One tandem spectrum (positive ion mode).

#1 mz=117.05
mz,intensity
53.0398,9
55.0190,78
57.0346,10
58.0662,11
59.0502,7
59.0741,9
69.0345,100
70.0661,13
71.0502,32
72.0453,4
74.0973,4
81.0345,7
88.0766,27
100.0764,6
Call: Fragments with one fitting formula: 70.0661 C4H8N+, 58.0662 C3H8N+. Retention 2.9 min.

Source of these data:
Organism: Avena barbata
Mass spectrometer: Q Exactive
Preparation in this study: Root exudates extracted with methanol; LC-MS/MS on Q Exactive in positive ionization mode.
Sample metadata: material: root exudate; time: 9 weeks; extract: methanol; method: positive mode, MS/MS, Q Exactive; setting: hydroponic culture
Dataset: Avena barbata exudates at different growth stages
